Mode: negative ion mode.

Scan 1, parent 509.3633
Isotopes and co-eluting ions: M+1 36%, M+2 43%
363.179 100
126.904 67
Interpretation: Ion formula probably C27H54ClO6-. Another ion of the same compound would help confirm this. Much of the strong signal is not assigned to this ion. RT 618 s.

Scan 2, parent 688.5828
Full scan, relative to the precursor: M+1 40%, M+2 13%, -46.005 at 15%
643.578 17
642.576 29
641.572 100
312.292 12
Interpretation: Ion formula probably C40H79O8-. What was isolated is the M+1 isotope of that ion. RT 620 s.

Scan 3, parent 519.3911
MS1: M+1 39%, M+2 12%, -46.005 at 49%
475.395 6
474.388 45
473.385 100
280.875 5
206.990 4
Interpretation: The ion is C28H55O8-. This scan alone may not settle the call. RT 620 s.
Peaks:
473.385 C27H53O6- (loss of CH2O2)

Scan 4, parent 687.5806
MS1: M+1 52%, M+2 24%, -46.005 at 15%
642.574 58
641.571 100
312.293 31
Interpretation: Ion formula probably C40H79O8-. This scan alone may not settle the call. RT 624 s.
Peaks:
641.571 C39H77O6- (loss of CH2O2)

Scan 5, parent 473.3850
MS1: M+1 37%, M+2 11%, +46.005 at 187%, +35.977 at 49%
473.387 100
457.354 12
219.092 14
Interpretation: Ion formula probably C27H53O6-. This scan alone may not settle the call. RT 626 s.

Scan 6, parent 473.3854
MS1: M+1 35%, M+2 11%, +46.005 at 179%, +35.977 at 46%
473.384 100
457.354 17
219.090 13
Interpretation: Ion formula probably C27H53O6-. This scan alone may not settle the call. RT 628 s.
Peaks:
473.384 C27H53O6- precursor
457.354 C26H49O6- (loss of CH4)

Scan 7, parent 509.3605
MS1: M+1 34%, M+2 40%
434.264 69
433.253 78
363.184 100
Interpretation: Ion formula probably C27H54ClO6-. Another ion of the same compound would help confirm this. Much of the strong signal is not assigned to this ion. RT 629 s.

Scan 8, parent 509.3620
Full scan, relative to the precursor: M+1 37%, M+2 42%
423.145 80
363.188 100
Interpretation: Ion formula probably C33H49O4-. This scan alone may not settle the call. Much of the strong signal is not assigned to this ion. RT 631 s.

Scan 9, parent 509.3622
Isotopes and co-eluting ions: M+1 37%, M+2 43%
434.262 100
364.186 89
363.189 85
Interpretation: Ion formula probably C27H54ClO6-. Another ion of the same compound would help confirm this. Much of the strong signal is not assigned to this ion. RT 633 s.

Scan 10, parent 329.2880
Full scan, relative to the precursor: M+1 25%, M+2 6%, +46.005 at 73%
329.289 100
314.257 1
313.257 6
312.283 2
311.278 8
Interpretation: Ion formula probably C19H38NO3-. What was isolated is the M+1 isotope of that ion. RT 633 s.

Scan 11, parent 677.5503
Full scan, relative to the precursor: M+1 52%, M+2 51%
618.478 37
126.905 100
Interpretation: Ion formula probably C39H78ClO6-. Another ion of the same compound would help confirm this. Much of the strong signal is not assigned to this ion. RT 635 s.

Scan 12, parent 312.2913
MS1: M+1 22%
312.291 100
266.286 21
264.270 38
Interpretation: The ion is C19H38NO2-. RT 637 s.
Peaks:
312.291 C19H38NO2- precursor
266.286 C18H36N- (loss of CH2O2)
264.270 C18H34N- (loss of CH4O2)

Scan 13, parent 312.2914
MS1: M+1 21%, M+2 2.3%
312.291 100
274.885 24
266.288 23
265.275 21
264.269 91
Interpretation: The ion is C19H38NO2-. This scan alone may not settle the call. RT 638 s.
Peaks:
312.291 C19H38NO2- precursor
264.269 C18H34N- (loss of CH4O2)

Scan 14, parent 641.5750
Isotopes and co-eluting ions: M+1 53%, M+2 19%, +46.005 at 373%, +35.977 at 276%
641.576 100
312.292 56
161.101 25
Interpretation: Ion formula probably C39H77O6-. This scan alone may not settle the call. RT 639 s.

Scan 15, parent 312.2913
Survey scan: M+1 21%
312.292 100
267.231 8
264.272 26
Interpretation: Ion formula probably C19H38NO2-. This scan alone may not settle the call. RT 640 s.

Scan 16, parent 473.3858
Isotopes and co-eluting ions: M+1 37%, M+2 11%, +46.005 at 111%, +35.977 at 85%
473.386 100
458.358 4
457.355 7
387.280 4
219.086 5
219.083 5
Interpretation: The ion is C27H53O6-. This scan alone may not settle the call. RT 642 s.

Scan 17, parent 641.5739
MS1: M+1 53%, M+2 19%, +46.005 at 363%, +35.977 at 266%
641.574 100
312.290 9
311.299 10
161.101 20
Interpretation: Ion formula probably C39H77O6-. This scan alone may not settle the call. RT 644 s.

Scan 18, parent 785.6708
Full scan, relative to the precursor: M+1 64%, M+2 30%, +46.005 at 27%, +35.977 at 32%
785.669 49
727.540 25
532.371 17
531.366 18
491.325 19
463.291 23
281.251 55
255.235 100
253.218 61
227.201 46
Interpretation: Ion formula probably C50H89O6-. This scan alone may not settle the call. RT 644 s.

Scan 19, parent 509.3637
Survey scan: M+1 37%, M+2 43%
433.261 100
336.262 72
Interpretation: Ion formula probably C27H54ClO6-. Another ion of the same compound would help confirm this. Much of the strong signal is not assigned to this ion. RT 648 s.

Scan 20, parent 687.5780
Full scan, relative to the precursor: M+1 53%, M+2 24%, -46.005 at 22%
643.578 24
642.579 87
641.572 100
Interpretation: Reads as inorganic or metal-containing ion. RT 650 s.

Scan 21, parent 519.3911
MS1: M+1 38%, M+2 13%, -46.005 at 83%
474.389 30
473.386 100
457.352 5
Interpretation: Ion formula probably C28H55O8-. RT 653 s.
Peaks:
473.386 C27H53O6- (loss of CH2O2)

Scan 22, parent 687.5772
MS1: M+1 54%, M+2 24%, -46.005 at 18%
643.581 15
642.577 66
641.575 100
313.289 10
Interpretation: Reads as inorganic or metal-containing ion. RT 656 s.

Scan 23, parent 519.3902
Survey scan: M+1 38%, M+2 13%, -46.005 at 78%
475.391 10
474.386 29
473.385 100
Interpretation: Ion formula probably C28H55O8-. RT 656 s.
Peaks:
473.385 C27H53O6- (loss of CH2O2)

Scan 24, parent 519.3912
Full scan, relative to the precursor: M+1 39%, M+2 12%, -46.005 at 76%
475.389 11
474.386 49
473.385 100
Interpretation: Ion formula probably C28H55O8-. This scan alone may not settle the call. RT 657 s.
Peaks:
473.385 C27H53O6- (loss of CH2O2)

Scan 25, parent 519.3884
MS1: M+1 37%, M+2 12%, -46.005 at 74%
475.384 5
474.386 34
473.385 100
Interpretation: Ion formula probably C28H55O8-. RT 659 s.
Peaks:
473.385 C27H53O6- (loss of CH2O2)

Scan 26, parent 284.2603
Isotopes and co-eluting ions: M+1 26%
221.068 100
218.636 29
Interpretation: Ion formula probably C17H34NO2-. This scan alone may not settle the call. Much of the strong signal is not assigned to this ion. RT 679 s.

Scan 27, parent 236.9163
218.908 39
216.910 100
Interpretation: Reads as inorganic or metal-containing ion. This scan alone may not settle the call. RT 697 s.

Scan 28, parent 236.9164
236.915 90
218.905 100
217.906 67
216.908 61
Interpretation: Reads as inorganic or metal-containing ion. This scan alone may not settle the call. RT 699 s.

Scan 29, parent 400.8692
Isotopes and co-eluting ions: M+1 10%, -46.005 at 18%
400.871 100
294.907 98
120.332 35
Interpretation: Reads as inorganic or metal-containing ion. This scan alone may not settle the call. RT 713 s.

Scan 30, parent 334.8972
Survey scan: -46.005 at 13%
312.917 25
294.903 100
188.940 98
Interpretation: Reads as inorganic or metal-containing ion. RT 713 s.

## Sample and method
Mass spectrometer: Bruker timsTOF
Study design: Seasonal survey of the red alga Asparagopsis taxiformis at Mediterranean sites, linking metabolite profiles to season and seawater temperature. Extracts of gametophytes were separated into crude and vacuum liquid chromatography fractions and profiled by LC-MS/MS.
This injection: run type: blank
Title: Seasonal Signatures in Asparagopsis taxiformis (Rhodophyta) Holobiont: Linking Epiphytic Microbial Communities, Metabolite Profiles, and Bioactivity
